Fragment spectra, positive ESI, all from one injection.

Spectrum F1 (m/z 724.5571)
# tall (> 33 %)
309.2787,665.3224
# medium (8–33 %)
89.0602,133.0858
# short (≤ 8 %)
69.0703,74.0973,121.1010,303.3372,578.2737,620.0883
C38H78NO11+; most likely C38H74O11 as [M+NH4]+. No structure assigned. Eluted at 365 s.

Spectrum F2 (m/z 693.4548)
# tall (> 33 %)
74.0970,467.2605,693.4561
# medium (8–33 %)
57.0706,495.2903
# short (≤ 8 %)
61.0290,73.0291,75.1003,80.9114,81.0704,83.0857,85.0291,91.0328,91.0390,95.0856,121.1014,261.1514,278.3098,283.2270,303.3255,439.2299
By mass alone: 121.1014 C9H13+, 95.0856 C7H11+, 91.0390 C3H7O3+, 85.0291 C4H5O2+, 83.0857 C6H11+, 81.0704 C6H9+, 74.0970 C4H12N+, 73.0291 C3H5O2+, 61.0290 C2H5O2+. Eluted at 377 s.

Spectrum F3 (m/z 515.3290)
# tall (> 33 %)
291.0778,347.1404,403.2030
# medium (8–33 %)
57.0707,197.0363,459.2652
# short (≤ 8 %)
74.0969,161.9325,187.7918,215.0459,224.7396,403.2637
C31H48O4P+; most likely C31H47O4P as [M+H]+. No structure assigned. Eluted at 375 s.

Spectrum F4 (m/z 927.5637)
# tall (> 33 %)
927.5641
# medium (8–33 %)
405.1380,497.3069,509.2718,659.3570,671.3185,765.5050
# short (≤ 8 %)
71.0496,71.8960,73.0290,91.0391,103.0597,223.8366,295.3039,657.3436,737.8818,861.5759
By mass alone: 91.0391 C3H7O3+, 73.0290 C3H5O2+, 71.0496 C4H7O+. Eluted at 368 s.

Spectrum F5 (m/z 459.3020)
# tall (> 33 %)
235.0517 [C12H12O3P+],291.1144 [C16H20O3P+],347.1768
# medium (8–33 %)
57.0706 [C4H9+]
# short (≤ 8 %)
70.0463,74.0970,95.0494,147.1164,168.0493,347.1280,403.2393
C28H44O3P+; most likely C28H43O3P as [M+H]+. No structure assigned. Class: Benzene and substituted derivatives. Eluted at 382 s.
Possible structures for C28H43O3P [M+H]+ (probability): 0.49 bis(2,4-ditert-butylphenyl) hydrogen phosphite, CC(C)(C)c1ccc(OP(O)Oc2ccc(C(C)(C)C)cc2C(C)(C)C)c(C(C)(C)C)c1 | 0.03 bis(3,5-ditert-butylphenyl) hydrogen phosphite, CC(C)(C)c1cc(OP(O)Oc2cc(C(C)(C)C)cc(C(C)(C)C)c2)cc(C(C)(C)C)c1 | 0.03 bis(3,4-ditert-butylphenyl) hydrogen phosphite, CC(C)(C)c1ccc(OP(O)Oc2ccc(C(C)(C)C)c(C(C)(C)C)c2)cc1C(C)(C)C | 0.45 other

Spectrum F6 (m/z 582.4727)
# tall (> 33 %)
74.0970 [C4H12N+]
# medium (8–33 %)
57.0706 [C4H9+]
# short (≤ 8 %)
91.0207,303.3071,303.3425
Best ion formula, uncertain: C34H64NO6+. Eluted at 387 s.

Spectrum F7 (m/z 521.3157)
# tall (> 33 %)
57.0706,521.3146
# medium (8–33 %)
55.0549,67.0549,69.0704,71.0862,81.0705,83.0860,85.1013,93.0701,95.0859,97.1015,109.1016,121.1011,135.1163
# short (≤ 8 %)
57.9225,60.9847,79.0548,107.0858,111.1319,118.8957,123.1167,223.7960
By mass alone: 121.1011 C9H13+, 109.1016 C8H13+, 107.0858 C8H11+, 97.1015 C7H13+, 95.0859 C7H11+, 93.0701 C7H9+, 85.1013 C6H13+, 83.0860 C6H11+, 81.0705 C6H9+, 79.0548 C6H7+, 71.0862 C5H11+, 69.0704 C5H9+, 67.0549 C5H7+. Eluted at 385 s.

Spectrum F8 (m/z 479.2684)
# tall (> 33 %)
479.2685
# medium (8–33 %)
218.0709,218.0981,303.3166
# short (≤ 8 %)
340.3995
Best ion formula, uncertain: C28H41NaO3P+. Another ion of the same compound would help confirm this. Eluted at 371 s.

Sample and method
Sample origin: Synechococcus elongatus
Acquired on: Q Exactive HF
Sample metadata: material: cell extract; treatment: no protein control; genotype: cutA knockout; extract: ethyl acetate, resuspended in 50% methanol
Data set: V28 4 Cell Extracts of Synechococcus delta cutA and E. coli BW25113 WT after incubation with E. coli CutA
